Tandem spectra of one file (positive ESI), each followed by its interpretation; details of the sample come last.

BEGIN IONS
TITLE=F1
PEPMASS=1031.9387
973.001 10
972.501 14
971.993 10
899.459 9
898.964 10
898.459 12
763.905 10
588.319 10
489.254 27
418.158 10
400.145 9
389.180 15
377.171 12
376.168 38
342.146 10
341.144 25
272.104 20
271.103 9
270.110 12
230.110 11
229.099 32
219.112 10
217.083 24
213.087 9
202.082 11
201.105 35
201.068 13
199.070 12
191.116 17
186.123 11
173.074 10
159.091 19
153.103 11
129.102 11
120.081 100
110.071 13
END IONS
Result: Fragments with one fitting formula: 153.103 C8H13N2O+, 120.081 C8H10N+. Possible markers: 120.081 (phenylalanine immonium). No confident formula. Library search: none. Eluted at 382 s.

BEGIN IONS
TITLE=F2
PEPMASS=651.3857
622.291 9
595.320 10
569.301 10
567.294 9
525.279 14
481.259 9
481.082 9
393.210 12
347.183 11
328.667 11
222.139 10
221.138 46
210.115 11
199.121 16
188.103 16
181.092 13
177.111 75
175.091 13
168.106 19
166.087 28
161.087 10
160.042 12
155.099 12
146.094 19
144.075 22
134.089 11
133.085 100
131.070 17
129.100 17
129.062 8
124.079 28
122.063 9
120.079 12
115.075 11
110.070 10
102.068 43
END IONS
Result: Mass differences fit C4H8 to 595.320. Fragments with one fitting formula: 144.075 C5H10N3O2+. No confident formula. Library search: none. Eluted at 340 s.

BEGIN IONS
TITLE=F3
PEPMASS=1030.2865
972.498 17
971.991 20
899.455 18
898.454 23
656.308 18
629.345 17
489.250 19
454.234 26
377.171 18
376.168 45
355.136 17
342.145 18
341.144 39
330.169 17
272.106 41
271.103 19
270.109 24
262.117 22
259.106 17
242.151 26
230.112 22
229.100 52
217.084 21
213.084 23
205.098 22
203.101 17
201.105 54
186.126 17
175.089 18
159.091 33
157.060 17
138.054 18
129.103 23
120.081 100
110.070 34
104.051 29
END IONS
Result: Fragments with one fitting formula: 129.103 C6H13N2O+, 120.081 C8H10N+. Possible markers: 120.081 (phenylalanine immonium). No confident formula. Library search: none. Eluted at 388 s.

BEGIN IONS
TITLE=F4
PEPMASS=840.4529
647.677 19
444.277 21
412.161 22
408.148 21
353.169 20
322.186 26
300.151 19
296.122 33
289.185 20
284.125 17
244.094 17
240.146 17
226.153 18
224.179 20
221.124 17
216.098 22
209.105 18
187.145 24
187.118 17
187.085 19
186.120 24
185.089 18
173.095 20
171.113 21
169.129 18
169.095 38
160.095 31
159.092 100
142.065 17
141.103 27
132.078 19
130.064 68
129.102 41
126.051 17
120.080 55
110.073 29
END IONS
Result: Fragments with one fitting formula: 142.065 C10H8N+, 141.103 C7H13N2O+. No confident formula. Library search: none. Eluted at 369 s.

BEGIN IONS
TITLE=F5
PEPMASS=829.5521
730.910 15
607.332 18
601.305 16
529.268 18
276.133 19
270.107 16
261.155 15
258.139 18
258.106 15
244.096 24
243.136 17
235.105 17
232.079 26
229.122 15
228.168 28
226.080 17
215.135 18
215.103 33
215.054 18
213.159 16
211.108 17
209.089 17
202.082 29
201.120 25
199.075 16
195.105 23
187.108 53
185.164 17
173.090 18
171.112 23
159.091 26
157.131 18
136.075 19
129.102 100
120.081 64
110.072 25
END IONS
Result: Fragments with one fitting formula: 159.091 C10H11N2+, 120.081 C8H10N+. Possible markers: 159.091 (tryptophan immonium), 120.081 (phenylalanine immonium). No confident formula. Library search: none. Eluted at 399 s.

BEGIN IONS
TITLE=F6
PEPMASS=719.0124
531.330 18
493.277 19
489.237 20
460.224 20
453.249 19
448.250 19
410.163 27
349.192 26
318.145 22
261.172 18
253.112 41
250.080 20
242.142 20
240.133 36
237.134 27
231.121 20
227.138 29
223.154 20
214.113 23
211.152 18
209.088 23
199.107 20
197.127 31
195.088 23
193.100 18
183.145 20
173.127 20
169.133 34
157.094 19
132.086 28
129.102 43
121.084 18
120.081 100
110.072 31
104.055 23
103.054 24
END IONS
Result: Fragments with one fitting formula: 120.081 C8H10N+, 103.054 C8H7+. Possible markers: 120.081 (phenylalanine immonium). No confident formula. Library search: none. Eluted at 364 s.

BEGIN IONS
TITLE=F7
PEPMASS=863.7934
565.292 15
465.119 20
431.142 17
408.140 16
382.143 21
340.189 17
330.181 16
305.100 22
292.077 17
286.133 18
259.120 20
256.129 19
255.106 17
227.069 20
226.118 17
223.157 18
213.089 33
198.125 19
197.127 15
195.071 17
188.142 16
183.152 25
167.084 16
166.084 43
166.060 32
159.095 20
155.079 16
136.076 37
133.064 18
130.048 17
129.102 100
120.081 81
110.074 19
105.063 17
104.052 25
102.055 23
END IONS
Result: Fragments with one fitting formula: 120.081 C8H10N+, 102.055 C4H8NO2+. Possible markers: 120.081 (phenylalanine immonium). No confident formula. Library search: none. Eluted at 382 s.

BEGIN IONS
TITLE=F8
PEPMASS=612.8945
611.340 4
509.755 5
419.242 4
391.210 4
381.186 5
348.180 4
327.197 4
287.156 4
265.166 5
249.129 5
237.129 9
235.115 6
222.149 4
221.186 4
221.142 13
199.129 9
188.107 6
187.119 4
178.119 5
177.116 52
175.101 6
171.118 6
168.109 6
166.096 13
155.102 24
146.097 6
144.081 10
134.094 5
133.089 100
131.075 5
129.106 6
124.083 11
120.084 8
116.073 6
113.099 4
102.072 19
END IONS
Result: Fragments with one fitting formula: 146.097 C10H12N+, 144.081 C10H10N+. No confident formula. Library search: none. Eluted at 304 s.

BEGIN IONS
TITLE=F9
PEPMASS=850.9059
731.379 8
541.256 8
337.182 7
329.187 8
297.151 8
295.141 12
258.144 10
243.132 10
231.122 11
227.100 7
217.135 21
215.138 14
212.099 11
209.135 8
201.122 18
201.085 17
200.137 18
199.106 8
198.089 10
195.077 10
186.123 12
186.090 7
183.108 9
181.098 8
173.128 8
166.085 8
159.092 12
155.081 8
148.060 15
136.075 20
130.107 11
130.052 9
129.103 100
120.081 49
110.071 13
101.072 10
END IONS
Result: Fragments with one fitting formula: 129.103 C6H13N2O+, 120.081 C8H10N+, 101.072 C4H9N2O+. Possible markers: 120.081 (phenylalanine immonium). No confident formula. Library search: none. Eluted at 366 s.

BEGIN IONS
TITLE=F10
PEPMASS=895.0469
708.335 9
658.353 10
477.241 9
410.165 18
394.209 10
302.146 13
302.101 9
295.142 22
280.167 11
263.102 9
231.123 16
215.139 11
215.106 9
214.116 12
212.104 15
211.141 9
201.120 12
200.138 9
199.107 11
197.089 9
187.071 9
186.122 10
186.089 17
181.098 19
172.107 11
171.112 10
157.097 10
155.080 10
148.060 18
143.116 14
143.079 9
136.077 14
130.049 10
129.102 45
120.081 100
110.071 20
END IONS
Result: Fragments with one fitting formula: 136.077 C8H10NO+, 120.081 C8H10N+. Possible markers: 120.081 (phenylalanine immonium). No confident formula. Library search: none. Eluted at 360 s.

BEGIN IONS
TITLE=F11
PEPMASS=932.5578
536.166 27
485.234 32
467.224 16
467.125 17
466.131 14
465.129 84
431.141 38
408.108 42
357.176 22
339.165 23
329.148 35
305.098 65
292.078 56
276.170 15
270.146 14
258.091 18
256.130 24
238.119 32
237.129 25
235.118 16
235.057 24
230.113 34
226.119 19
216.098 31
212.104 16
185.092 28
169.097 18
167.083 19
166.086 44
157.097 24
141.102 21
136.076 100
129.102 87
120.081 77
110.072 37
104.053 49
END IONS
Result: Fragments with one fitting formula: 120.081 C8H10N+. Possible markers: 120.081 (phenylalanine immonium). No confident formula. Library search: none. Eluted at 324 s.

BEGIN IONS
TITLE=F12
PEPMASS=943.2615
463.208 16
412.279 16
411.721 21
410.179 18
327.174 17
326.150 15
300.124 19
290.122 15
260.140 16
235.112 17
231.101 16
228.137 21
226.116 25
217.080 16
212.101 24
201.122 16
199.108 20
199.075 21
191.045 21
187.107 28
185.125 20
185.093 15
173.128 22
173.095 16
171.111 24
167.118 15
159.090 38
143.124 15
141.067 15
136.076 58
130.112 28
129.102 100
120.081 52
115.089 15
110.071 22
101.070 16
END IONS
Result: Fragments with one fitting formula: 167.118 C9H15N2O+, 136.076 C8H10NO+, 120.081 C8H10N+, 101.070 C4H9N2O+. Possible markers: 136.076 (tyrosine immonium), 120.081 (phenylalanine immonium). No confident formula. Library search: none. Eluted at 392 s.

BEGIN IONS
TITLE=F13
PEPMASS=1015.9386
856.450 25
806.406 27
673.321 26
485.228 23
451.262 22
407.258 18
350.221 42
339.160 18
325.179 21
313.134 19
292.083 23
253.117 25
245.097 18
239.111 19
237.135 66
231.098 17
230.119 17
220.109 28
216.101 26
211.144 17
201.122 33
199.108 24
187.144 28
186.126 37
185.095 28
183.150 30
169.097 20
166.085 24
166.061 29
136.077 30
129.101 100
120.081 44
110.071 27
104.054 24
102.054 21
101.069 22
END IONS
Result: Fragments with one fitting formula: 120.081 C8H10N+, 102.054 C4H8NO2+. Possible markers: 120.081 (phenylalanine immonium). No confident formula. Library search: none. Eluted at 395 s.

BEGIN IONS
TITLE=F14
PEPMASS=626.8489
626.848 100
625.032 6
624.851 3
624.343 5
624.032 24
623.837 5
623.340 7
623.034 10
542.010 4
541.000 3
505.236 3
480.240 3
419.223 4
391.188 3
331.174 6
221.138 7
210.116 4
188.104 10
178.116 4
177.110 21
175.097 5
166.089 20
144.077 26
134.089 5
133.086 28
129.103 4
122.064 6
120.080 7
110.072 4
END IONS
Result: Fragments with one fitting formula: 129.103 C6H13N2O+, 120.080 C8H10N+. Possible markers: 120.080 (phenylalanine immonium). No confident formula. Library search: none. Eluted at 304 s.

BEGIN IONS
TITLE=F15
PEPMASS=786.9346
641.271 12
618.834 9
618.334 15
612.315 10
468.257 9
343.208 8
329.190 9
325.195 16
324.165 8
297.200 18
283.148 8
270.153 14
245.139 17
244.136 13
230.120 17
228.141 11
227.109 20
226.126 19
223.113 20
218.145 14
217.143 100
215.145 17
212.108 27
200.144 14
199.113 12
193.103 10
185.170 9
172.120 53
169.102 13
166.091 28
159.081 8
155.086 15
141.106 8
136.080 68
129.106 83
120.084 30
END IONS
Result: Fragments with one fitting formula: 169.102 C13H13+, 155.086 C12H11+. No confident formula. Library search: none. Eluted at 319 s.

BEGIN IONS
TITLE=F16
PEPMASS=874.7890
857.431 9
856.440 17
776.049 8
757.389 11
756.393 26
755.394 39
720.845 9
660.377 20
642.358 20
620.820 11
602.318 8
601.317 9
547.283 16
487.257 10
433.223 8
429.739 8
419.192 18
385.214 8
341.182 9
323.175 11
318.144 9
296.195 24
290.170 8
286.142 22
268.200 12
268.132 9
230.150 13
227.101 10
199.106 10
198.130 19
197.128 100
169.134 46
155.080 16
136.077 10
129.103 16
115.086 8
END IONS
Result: Fragments with one fitting formula: 129.103 C6H13N2O+, 115.086 C5H11N2O+. No confident formula. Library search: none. Eluted at 261 s.

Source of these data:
Species: Homo sapiens
Instrument: maXis
Sample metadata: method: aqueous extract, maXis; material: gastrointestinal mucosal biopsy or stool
Dataset: Human dataset
